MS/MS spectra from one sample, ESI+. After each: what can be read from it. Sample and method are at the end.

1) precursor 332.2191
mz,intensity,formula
70.0653,166,C4H8N+
72.0810,133,C4H10N+
74.0603,40,
84.0443,45,C4H6NO+
84.0808,375,C5H10N+
86.0965,999,C5H12N+
87.0997,59,
110.0712,68,C5H8N3+
116.0704,117,C5H10NO2+
120.0807,72,
129.1022,89,C6H13N2O+
130.0860,216,C6H12NO2+
136.0756,43,C8H10NO+
147.1122,45,C6H15N2O2+
149.0597,197,C9H9O2+
159.0914,33,
199.1801,343,C11H23N2O+
200.1834,34,
201.1231,33,
219.1340,32,
227.1750,132,C12H23N2O2+
268.1903,52,
What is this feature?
[M+H]+ of C15H29N3O5; a weak lead is Leu-Ile-Ser, CCC(C)C(NC(=O)C(N)CC(C)C)C(=O)NC(CO)C(=O)O or something close to it. Confidence 0.51. Retention 1.4 min.
Candidates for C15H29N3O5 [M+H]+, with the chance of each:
  Leu-Leu-Ser, CC(C)CC(N)C(=O)NC(CC(C)C)C(=O)NC(CO)C(=O)O: 0.15
  Ile-Leu-Ser, CCC(C)C(N)C(=O)NC(CC(C)C)C(=O)NC(CO)C(=O)O: 0.07
  Leu-Ile-Ser, CCC(C)C(NC(=O)C(N)CC(C)C)C(=O)NC(CO)C(=O)O: 0.06
  something else: 0.72

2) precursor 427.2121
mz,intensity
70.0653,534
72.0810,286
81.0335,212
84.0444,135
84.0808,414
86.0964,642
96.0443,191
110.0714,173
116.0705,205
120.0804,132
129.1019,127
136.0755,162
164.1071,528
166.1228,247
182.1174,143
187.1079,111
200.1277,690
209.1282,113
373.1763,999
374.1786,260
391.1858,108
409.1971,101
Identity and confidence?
Small ions: 116.0705 C5H10NO2+, 86.0964 C5H12N+, 84.0808 C5H10N+, 84.0444 C4H6NO+, 72.0810 C4H10N+, 70.0653 C4H8N+. Ranked ion formulas (unconfirmed): C26H27N4O2+ (score 0.16, explains 92%). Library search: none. Retention 1.5 min.

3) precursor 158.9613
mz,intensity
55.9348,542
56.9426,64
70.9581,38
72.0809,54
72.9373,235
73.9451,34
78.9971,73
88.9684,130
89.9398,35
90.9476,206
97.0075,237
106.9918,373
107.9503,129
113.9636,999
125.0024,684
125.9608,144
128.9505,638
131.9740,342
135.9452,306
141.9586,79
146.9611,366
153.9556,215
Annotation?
Reads as inorganic or metal-containing ion. Confidence 0.80. Retention 1.5 min.

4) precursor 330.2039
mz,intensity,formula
55.0547,76,C4H7+
60.0447,77,C2H6NO+
70.0654,999,C4H8N+
72.0810,366,C4H10N+
74.0602,205,C3H8NO+
84.0443,109,C4H6NO+
84.0807,526,C5H10N+
86.0964,721,C5H12N+
110.0713,154,C5H8N3+
116.0705,401,C5H10NO2+
129.1020,273,C6H13N2O+
130.0862,305,C6H12NO2+
156.0802,93,C11H10N+
171.1126,213,C8H15N2O2+
175.1194,72,
187.1437,227,C9H19N2O2+
199.1069,136,C9H15N2O3+
215.1388,82,C10H19N2O3+
229.1544,586,C11H21N2O3+
249.0851,97,
285.1076,112,
330.2047,154,C15H28N3O5+ (precursor)
Which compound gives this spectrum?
Ion C15H28N3O5+, likely [M+H]+ of C15H27N3O5; structure open. Class: Carboxylic acids and derivatives. Confidence 0.96. Retention 1.5 min.
Candidates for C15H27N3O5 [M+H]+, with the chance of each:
  Thr-Ile-Pro, CCC(C)C(NC(=O)C(N)C(C)O)C(=O)N1CCCC1C(=O)O: 0.18
  Thr-Pro-Ile, CCC(C)C(NC(=O)C1CCCN1C(=O)C(N)C(C)O)C(=O)O: 0.04
  something else: 0.78

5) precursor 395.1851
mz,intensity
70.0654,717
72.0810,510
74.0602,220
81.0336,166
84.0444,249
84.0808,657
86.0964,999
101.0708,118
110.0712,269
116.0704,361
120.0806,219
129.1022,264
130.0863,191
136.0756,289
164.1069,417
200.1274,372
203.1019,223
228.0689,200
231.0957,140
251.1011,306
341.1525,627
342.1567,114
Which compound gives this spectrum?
Losses from the precursor: 3 H2O to 341.1525. Small ions: 116.0704 C5H10NO2+, 101.0708 C4H9N2O+, 86.0964 C5H12N+, 84.0808 C5H10N+, 84.0444 C4H6NO+, 74.0602 C3H8NO+, 72.0810 C4H10N+, 70.0654 C4H8N+. Ranked ion formulas (unconfirmed): C17H27N6O3S+ (score 0.12, explains 100%). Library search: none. Retention 1.6 min.

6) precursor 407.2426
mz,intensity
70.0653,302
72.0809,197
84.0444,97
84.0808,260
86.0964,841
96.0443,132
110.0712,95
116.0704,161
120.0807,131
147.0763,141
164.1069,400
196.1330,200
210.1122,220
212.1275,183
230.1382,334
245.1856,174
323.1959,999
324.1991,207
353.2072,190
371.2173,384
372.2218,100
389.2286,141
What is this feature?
Small ions: 116.0704 C5H10NO2+, 86.0964 C5H12N+, 84.0808 C5H10N+, 84.0444 C4H6NO+, 72.0809 C4H10N+, 70.0653 C4H8N+. No confident formula. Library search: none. Retention 1.6 min.

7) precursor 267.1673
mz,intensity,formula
69.0701,45,C5H9+
70.0653,204,C4H8N+
72.0810,139,C4H10N+
84.0442,38,C4H6NO+
84.0808,238,C5H10N+
86.0964,342,C5H12N+
96.0442,42,C5H6NO+
100.0756,186,C5H10NO+
110.0708,63,
116.0705,79,C5H10NO2+
120.0806,295,
121.0837,64,
129.1016,50,C6H13N2O+
130.0857,53,C6H12NO2+
136.0615,49,
144.0798,46,C10H10N+
150.0913,38,C9H12NO+
154.0839,278,C6H13NNaO2+
175.1189,80,
209.1066,50,
221.1284,136,
267.1674,999,C12H24N2NaO3+ (precursor)
Identity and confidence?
[M+Na]+ of C12H24N2O3; a weak lead is Leucylleucine, CC(C)CC(N)C(=O)NC(CC(C)C)C(=O)O or something close to it. Class: Carboxylic acids and derivatives. This scan alone may not settle the call. Confidence 0.55. Retention 1.6 min.
Candidates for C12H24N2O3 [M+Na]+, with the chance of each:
  Isoleucylisoleucine, CCC(C)C(N)C(=O)NC(C(=O)O)C(C)CC: 0.05
  H-Ile-Leu-OH, CCC(C)C(N)C(=O)NC(CC(C)C)C(=O)O: 0.03
  Leucylleucine, CC(C)CC(N)C(=O)NC(CC(C)C)C(=O)O: 0.03
  something else: 0.89

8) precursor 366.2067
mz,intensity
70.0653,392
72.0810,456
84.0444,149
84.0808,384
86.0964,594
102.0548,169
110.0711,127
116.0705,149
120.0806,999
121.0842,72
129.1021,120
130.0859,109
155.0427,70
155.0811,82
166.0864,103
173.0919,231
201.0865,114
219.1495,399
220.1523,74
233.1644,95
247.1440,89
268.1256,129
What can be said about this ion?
Small ions: 116.0705 C5H10NO2+, 102.0548 C4H8NO2+, 86.0964 C5H12N+, 84.0808 C5H10N+, 84.0444 C4H6NO+, 72.0810 C4H10N+, 70.0653 C4H8N+. No confident formula. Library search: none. Retention 1.6 min.

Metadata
Source: Mus musculus
Instrument: Q Exactive
Run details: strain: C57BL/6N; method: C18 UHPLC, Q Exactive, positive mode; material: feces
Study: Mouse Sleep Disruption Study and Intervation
Tags: Sleep Disruption
Accession: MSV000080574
